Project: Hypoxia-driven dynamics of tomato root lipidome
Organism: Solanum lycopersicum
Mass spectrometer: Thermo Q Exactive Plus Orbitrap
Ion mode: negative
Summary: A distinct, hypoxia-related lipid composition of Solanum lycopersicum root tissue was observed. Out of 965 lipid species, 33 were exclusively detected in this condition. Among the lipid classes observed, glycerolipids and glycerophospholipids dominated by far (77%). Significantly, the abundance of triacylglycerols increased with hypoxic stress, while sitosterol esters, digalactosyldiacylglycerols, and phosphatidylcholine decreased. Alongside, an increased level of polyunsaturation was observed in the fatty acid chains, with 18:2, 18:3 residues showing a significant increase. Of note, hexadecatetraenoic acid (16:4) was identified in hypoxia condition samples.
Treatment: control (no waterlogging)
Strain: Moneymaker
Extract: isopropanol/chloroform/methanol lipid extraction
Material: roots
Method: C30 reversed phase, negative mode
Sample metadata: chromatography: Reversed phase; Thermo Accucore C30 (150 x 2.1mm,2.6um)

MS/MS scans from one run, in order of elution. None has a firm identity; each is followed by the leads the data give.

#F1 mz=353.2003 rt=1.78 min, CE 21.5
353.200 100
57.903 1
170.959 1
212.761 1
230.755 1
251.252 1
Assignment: Tentative composition C16H33O6S-. This ion alone may not settle the call.

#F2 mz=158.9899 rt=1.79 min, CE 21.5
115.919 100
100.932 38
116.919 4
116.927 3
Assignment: Reads as inorganic or metal-containing ion. The spectrum may be mixed.

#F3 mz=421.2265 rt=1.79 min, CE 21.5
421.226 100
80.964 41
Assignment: Composition C20H37O7S-; not identified further. A better scan would help confirm this.

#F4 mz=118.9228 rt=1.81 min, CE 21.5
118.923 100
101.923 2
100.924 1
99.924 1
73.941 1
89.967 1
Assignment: Reads as inorganic or metal-containing ion.

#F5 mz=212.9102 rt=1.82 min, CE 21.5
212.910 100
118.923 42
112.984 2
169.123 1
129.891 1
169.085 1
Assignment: Reads as inorganic or metal-containing ion. A better scan would help confirm this.

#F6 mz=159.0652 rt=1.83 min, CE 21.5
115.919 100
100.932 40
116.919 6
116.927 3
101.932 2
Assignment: Reads as inorganic or metal-containing ion. The spectrum may be mixed.

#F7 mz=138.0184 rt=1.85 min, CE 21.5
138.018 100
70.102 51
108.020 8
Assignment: Reads as inorganic or metal-containing ion. A better scan would help confirm this.

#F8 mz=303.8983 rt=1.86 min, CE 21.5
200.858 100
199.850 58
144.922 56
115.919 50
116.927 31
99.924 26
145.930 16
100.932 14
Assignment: Reads as inorganic or metal-containing ion.

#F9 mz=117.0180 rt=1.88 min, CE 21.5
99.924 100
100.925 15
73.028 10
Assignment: Reads as inorganic or metal-containing ion. The spectrum may be mixed.

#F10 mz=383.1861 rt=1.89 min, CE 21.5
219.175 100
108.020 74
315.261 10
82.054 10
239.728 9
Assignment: Tentative composition C23H27O5-. A better scan would help confirm this.
Peaks:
- 219.175: C15H23O- loss of C8H4O4

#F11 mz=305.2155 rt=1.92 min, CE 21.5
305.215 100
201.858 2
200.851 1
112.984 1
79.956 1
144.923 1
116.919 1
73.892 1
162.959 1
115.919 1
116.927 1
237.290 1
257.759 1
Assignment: Composition C16H33O3S-; not identified further.

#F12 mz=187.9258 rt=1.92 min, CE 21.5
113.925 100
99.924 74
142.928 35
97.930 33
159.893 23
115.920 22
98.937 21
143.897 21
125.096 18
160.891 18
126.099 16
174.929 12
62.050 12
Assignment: Reads as inorganic or metal-containing ion.

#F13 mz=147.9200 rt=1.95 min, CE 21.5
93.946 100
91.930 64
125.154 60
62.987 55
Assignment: Reads as inorganic or metal-containing ion.

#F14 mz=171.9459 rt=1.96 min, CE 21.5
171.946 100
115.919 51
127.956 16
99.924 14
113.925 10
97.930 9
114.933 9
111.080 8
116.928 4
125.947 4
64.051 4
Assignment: Reads as inorganic or metal-containing ion.

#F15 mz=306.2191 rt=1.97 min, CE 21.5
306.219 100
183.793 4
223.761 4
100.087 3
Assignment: Tentative composition C16H33O3S-. The selected precursor is its M+1 isotope peak.

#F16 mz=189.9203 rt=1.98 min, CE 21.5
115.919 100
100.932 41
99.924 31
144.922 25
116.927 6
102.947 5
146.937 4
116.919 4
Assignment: Reads as inorganic or metal-containing ion.

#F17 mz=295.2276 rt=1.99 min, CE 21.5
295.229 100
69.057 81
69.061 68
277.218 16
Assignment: Composition C18H31O3-; not identified further. A better scan would help confirm this. The spectrum may be mixed.

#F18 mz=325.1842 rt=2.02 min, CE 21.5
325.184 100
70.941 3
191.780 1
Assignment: Composition C18H29O3S-; not identified further. A better scan would help confirm this.

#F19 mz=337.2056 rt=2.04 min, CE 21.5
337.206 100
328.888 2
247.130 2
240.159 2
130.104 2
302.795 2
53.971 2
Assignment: Tentative composition C16H33O5S-. This ion alone may not settle the call.

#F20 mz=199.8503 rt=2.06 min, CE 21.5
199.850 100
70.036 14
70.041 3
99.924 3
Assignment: Reads as inorganic or metal-containing ion. A better scan would help confirm this.

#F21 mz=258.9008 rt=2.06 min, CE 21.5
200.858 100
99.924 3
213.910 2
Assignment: Reads as inorganic or metal-containing ion. A better scan would help confirm this.

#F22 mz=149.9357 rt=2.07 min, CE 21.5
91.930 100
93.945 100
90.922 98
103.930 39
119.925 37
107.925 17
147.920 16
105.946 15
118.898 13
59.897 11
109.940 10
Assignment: Reads as inorganic or metal-containing ion.

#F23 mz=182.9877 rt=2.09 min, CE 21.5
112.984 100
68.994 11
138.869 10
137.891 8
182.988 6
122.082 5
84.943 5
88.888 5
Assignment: Reads as inorganic or metal-containing ion.

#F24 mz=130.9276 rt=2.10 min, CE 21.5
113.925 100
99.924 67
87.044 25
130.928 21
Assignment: Reads as inorganic or metal-containing ion. The spectrum may be mixed.

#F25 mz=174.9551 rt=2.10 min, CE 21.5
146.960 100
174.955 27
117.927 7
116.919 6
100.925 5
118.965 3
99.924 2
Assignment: Reads as inorganic or metal-containing ion.

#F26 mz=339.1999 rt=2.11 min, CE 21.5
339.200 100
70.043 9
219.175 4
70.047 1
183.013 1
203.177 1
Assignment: Composition C19H31O3S-; not identified further. A better scan would help confirm this.
Peaks:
- 219.175: C15H23O- loss of C4H8O2S
- 339.200: precursor

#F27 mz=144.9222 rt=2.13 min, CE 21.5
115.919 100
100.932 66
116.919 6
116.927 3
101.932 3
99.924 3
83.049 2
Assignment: Reads as inorganic or metal-containing ion.

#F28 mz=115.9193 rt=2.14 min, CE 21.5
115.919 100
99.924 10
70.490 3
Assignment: Reads as inorganic or metal-containing ion. A better scan would help confirm this.

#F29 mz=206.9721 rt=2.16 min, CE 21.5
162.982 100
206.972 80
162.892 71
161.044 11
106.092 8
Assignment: Reads as inorganic or metal-containing ion.
